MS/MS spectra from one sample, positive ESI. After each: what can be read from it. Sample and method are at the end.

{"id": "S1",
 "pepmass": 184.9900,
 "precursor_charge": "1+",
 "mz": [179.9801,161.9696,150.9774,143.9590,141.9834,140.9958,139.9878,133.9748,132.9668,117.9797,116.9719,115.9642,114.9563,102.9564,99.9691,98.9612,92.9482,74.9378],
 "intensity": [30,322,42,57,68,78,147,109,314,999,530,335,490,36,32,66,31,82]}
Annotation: Reads as inorganic or metal-containing ion. Eluted at 5.8 min.

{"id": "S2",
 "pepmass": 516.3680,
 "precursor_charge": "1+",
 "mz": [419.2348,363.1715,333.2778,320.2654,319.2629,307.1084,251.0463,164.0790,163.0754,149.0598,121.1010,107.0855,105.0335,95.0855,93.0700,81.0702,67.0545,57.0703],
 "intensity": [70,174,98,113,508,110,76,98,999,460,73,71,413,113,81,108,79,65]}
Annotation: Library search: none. No confident formula. Fragments with one fitting formula: 121.1010 C9H13+, 107.0855 C8H11+, 95.0855 C7H11+, 93.0700 C7H9+, 81.0702 C6H9+, 67.0545 C5H7+, 57.0703 C4H9+. Eluted at 5.7 min.

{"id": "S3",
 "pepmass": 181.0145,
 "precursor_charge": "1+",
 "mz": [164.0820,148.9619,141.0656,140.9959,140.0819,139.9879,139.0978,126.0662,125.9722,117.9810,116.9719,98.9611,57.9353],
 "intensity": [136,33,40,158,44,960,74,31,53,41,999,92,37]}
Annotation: Likely nickel adduct ion: NiC6H9N3+. Eluted at 5.7 min.

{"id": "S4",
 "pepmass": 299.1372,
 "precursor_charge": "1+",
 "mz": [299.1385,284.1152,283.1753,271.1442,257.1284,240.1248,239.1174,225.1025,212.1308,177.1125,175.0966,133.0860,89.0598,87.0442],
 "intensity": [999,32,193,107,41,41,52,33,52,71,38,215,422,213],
 "label": ["precursor","","","C16H19N2O2+ (loss of CO)","C15H17N2O2+ (loss of C2H2O)","","C15H15N2O+ (loss of C2H4O2)","C14H13N2O+ (loss of C3H6O2)","C14H16N2+•","","","","","C4H7O2+"]}
Annotation: Best ion formula, uncertain: C17H19N2O3+. Eluted at 5.6 min.

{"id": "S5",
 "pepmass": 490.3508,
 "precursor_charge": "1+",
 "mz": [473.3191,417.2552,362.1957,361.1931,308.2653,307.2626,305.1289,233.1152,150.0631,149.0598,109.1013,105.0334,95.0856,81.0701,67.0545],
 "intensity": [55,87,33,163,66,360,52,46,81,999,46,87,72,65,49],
 "label": ["","","","","","C20H35O2+","","","","C9H9O2+","C8H13+","C7H5O+","C7H11+","C6H9+","C5H7+"]}
Annotation: Likely formula C29H44O5 ([M+NH4]+, ion C29H48NO5+). A better scan would help confirm this. Eluted at 5.7 min.
Ranked candidates for C29H44O5 [M+NH4]+: CCCCCC=CCC=CCCCCCCCC(=O)OCCOCCOC(=O)c1ccccc1 (in silico) 15%; not listed 85%

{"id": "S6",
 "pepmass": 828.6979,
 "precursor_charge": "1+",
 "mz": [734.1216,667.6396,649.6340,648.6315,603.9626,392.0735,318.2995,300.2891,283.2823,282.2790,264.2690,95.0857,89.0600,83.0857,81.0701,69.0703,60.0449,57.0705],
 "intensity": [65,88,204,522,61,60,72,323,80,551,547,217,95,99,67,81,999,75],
 "label": ["","C46H83O2+","","C42H82NO3+","","","C18H40NO3+","C18H38NO2+","","C18H36NO+","C18H34N+","C7H11+","","C6H11+","C6H9+","C5H9+","C2H6NO+","C4H9+"]}
Annotation: Probably HexCer 42:1;O3, C48H93NO9, as [M+H]+. A better scan would help confirm this. Eluted at 5.7 min.

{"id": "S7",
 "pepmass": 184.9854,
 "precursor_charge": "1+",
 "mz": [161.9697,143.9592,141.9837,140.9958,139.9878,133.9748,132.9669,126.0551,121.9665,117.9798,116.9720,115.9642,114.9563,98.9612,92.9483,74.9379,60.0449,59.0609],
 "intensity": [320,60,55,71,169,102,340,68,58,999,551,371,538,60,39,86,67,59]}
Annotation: Reads as inorganic or metal-containing ion. Eluted at 5.6 min.

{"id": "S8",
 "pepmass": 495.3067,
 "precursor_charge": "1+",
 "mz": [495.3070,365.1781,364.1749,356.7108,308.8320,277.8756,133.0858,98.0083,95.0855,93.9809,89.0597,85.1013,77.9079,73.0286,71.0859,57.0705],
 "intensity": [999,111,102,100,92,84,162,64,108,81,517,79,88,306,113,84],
 "label": ["precursor","","","","","","","","C7H11+","","","C6H13+","","C3H5O2+","C5H11+","C4H9+"]}
Annotation: Likely formula C29H44O5 ([M+Na]+, ion C29H44NaO5+). This ion alone may not settle the call. Eluted at 5.7 min.

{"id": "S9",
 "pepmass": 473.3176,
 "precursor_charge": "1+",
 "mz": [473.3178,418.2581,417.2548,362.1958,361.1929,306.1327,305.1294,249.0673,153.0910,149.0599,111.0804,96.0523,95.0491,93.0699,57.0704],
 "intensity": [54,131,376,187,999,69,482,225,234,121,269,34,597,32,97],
 "label": ["precursor","","C25H38O3P+ (loss of C4H8)","","C21H30O3P+","","C17H22O3P+","C13H14O3P+","","","","","","","C4H9+"]}
Annotation: Likely formula C29H45O3P ([M+H]+, ion C29H46O3P+). Likely class: Benzene and substituted derivatives. A better scan would help confirm this. Eluted at 5.7 min.
Ranked candidates for C29H45O3P [M+H]+: CC(C)(C)c1ccc(OP(C)(=O)Oc2ccc(C(C)(C)C)cc2C(C)(C)C)c(C(C)(C)C)c1 22%; bis(2,4-ditert-butylphenyl) methyl phosphite, COP(Oc1ccc(C(C)(C)C)cc1C(C)(C)C)Oc1ccc(C(C)(C)C)cc1C(C)(C)C 12%; Cc1cc(C(C)(C)C)c(OP(O)Oc2ccc(C(C)(C)C)cc2C(C)(C)C)c(C(C)(C)C)c1 10%; not listed 56%

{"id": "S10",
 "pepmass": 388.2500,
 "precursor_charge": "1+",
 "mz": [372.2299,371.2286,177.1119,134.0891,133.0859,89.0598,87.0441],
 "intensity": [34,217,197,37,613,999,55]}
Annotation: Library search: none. Candidate ion formulas, none certain: C20H38NO4S+, score 0.16. Fragments with one fitting formula: 89.0598 C4H9O2+, 87.0441 C4H7O2+. Commonly read as 89.0598 (polyethylene glycol unit), though other structures fit. Eluted at 5.7 min.

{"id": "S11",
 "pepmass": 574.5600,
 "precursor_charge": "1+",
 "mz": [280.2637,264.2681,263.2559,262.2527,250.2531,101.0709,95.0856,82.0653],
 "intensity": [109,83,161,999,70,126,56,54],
 "label": ["C18H34NO+","C18H34N+","","C18H32N+","C17H32N+","","C7H11+","C5H8N+"]}
Annotation: Probably Cer 38:2;O2, C38H73NO3, as [M+H-H2O]+. Eluted at 5.7 min.

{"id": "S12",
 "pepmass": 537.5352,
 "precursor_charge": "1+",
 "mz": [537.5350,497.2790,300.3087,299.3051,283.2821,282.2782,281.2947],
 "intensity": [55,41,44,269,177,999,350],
 "label": ["precursor","","","C18H39N2O+","","C18H36NO+","C18H37N2+"]}
Annotation: [M+H]+ of C34H68N2O2; a weak lead is N-[2-(hexadecanoylamino)ethyl]hexadecanamide, CCCCCCCCCCCCCCCC(=O)NCCNC(=O)CCCCCCCCCCCCCCC or something close to it. Likely class: Fatty Acyls. Eluted at 5.6 min.
Ranked candidates for C34H68N2O2 [M+H]+: N-[2-(hexadecanoylamino)ethyl]hexadecanamide, CCCCCCCCCCCCCCCC(=O)NCCNC(=O)CCCCCCCCCCCCCCC 68%; not listed 32%

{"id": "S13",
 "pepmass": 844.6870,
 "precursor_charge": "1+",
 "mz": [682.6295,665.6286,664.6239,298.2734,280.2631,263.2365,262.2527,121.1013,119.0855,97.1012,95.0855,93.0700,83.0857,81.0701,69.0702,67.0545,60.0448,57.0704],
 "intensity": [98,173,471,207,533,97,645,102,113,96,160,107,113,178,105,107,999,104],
 "label": ["","","C42H82NO4+","C18H36NO2+","C18H34NO+","C18H31O+","C18H32N+","C9H13+","C9H11+","C7H13+","C7H11+","C7H9+","C6H11+","C6H9+","C5H9+","C5H7+","C2H6NO+","C4H9+"]}
Annotation: A weak lead: HexCer 42:1;O4, C48H93NO10, [M+H]+. Eluted at 5.8 min.

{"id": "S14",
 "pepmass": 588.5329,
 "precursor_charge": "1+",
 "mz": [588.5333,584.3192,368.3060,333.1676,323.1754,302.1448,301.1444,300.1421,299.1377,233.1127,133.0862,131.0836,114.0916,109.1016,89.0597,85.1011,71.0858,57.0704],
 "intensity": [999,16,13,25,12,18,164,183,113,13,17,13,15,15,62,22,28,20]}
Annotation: Composition C36H71NNaO3+; not identified further. This ion alone may not settle the call. Eluted at 5.6 min.

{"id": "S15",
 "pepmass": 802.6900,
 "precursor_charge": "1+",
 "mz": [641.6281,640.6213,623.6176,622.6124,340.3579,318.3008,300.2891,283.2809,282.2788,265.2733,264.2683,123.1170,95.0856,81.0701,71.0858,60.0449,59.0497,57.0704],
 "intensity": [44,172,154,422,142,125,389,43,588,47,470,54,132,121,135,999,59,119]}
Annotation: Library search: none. No confident formula. Fragments with one fitting formula: 123.1170 C9H15+, 95.0856 C7H11+, 81.0701 C6H9+, 71.0858 C5H11+, 60.0449 C2H6NO+, 59.0497 C3H7O+, 57.0704 C4H9+. Eluted at 5.7 min.

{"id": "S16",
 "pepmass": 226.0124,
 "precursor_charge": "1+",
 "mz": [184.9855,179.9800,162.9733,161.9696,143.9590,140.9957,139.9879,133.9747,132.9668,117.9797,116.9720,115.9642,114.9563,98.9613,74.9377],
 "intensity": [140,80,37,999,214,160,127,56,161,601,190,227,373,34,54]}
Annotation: Reads as inorganic or metal-containing ion. Eluted at 5.8 min.

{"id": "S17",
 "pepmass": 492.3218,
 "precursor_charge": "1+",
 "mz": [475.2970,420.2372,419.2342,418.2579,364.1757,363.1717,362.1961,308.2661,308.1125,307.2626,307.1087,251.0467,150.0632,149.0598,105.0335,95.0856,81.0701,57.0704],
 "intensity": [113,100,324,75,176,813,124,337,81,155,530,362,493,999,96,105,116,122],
 "label": ["C28H44O4P+ (loss of NH3)","","C24H36O4P+ (loss of C4H11N)","","","C20H28O4P+","","","","","C16H20O4P+","C12H12O4P+","","","C7H5O+","C7H11+","C6H9+","C4H9+"]}
Annotation: Best ion formula, uncertain: C28H47NO4P+. Eluted at 5.7 min.
Ranked candidates for C28H43O4P [M+NH4]+: bis(2,4-ditert-butylphenyl) hydrogen phosphate, CC(C)(C)c1ccc(OP(=O)(O)Oc2ccc(C(C)(C)C)cc2C(C)(C)C)c(C(C)(C)C)c1 22%; not listed 78%

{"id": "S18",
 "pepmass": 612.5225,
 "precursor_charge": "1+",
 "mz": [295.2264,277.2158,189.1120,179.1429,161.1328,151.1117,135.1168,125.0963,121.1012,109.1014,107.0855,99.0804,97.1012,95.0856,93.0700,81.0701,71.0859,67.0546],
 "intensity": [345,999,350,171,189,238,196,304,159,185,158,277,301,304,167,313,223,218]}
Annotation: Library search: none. Candidate ion formulas, none certain: C36H70NO6+, score 0.40. Fragments with one fitting formula: 161.1328 C12H17+, 135.1168 C10H15+, 121.1012 C9H13+, 109.1014 C8H13+, 107.0855 C8H11+, 97.1012 C7H13+, 95.0856 C7H11+, 93.0700 C7H9+, 81.0701 C6H9+, 71.0859 C5H11+, 67.0546 C5H7+. Eluted at 5.7 min.

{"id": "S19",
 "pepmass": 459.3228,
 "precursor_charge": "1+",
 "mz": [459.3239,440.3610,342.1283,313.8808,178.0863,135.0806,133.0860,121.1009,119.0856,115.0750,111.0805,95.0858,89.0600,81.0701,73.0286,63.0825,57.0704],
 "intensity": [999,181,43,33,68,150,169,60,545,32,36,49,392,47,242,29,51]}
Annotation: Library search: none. Candidate ion formulas, none certain: C25H48O5P+, score 0.23. Fragments with one fitting formula: 121.1009 C9H13+, 119.0856 C9H11+, 95.0858 C7H11+, 89.0600 C4H9O2+, 81.0701 C6H9+, 73.0286 C3H5O2+, 57.0704 C4H9+. Commonly read as 89.0600 (polyethylene glycol unit), though other structures fit. Eluted at 5.6 min.

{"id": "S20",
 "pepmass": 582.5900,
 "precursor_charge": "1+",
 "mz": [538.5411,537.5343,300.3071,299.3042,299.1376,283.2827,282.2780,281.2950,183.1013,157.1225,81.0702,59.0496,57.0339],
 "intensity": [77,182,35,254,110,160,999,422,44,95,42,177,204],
 "label": ["","C34H69N2O2+ (loss of C2H7N)","","C18H39N2O+","","","C18H36NO+","C18H37N2+","","C9H17O2+","C6H9+","C3H7O+","C3H5O+"]}
Annotation: [M+NH4]+ of C36H72N2O2; a weak lead is N-[2-(hexadecanoylamino)ethyl]octadecanamide, CCCCCCCCCCCCCCCCCC(=O)NCCNC(=O)CCCCCCCCCCCCCCC or something close to it. Eluted at 5.7 min.
Ranked candidates for C36H72N2O2 [M+NH4]+: N-[2-(hexadecanoylamino)ethyl]octadecanamide, CCCCCCCCCCCCCCCCCC(=O)NCCNC(=O)CCCCCCCCCCCCCCC 64%; not listed 36%

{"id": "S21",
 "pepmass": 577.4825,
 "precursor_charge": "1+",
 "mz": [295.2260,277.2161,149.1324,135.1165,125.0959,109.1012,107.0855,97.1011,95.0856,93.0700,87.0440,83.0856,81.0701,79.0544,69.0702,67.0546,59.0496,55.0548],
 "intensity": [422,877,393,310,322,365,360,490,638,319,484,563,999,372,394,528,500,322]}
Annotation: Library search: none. Candidate ion formulas, none certain: C36H65O5+, score 0.77. Under C36H65O5+: assigned ions: 295.2260 C18H31O3+, 277.2161 C18H29O2+, 149.1324 C11H17+, 135.1165 C10H15+, 125.0959 C8H13O+, 109.1012 C8H13+, 107.0855 C8H11+, 97.1011 C7H13+, 95.0856 C7H11+, 93.0700 C7H9+, 87.0440 C4H7O2+, 83.0856 C6H11+, 81.0701 C6H9+, 79.0544 C6H7+, 69.0702 C5H9+, 67.0546 C5H7+, 59.0496 C3H7O+, 55.0548 C4H7+. Eluted at 5.7 min.

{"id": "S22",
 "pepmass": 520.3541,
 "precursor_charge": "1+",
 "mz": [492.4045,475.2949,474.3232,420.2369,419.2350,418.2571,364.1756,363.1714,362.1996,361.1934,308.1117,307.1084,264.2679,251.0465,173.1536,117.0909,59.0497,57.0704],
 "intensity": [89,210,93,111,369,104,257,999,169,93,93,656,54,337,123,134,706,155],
 "label": ["","C28H44O4P+ (loss of C2H7N)","","","C24H36O4P+","","","C20H28O4P+","C21H31O3P+•","C21H30O3P+","","C16H20O4P+","C18H34N+","C12H12O4P+","","","C3H7O+","C4H9+"]}
Annotation: Likely formula C30H47O4P ([M+NH4]+, ion C30H51NO4P+). A better scan would help confirm this. Eluted at 5.7 min.
Ranked candidates for C30H47O4P [M+NH4]+: bis(2,4-ditert-butylphenyl) ethyl phosphate, CCOP(=O)(Oc1ccc(C(C)(C)C)cc1C(C)(C)C)Oc1ccc(C(C)(C)C)cc1C(C)(C)C 35%; not listed 65%

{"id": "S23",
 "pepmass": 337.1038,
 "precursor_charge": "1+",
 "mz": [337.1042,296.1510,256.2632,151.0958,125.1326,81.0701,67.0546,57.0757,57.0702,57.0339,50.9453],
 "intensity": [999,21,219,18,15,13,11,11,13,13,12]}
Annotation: Best ion formula, uncertain: C18H18NaO5+. A better scan would help confirm this. Eluted at 5.6 min.

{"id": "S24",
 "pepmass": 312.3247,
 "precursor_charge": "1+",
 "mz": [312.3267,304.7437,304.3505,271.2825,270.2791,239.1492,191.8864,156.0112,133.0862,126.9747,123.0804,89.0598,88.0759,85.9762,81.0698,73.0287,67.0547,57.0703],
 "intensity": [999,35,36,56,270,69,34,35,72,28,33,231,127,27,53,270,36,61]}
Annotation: Best ion formula, uncertain: C20H42NO+. Eluted at 5.6 min.

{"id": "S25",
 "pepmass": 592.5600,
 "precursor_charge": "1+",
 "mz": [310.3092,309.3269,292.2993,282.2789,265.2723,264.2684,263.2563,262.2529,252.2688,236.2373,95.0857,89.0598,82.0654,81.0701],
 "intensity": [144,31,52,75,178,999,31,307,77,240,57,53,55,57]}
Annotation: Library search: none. No confident formula. Fragments with one fitting formula: 95.0857 C7H11+, 89.0598 C4H9O2+, 82.0654 C5H8N+, 81.0701 C6H9+. Eluted at 5.6 min.

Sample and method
Source: Homo sapiens
MS platform: Q Exactive
Sample: method: C18 reverse phase, positive ESI, Q Exactive; extract: ethanol-water (9:1); material: feces; time: day 8
Tags: SEED, untargeted metabolomics, fecal
MassIVE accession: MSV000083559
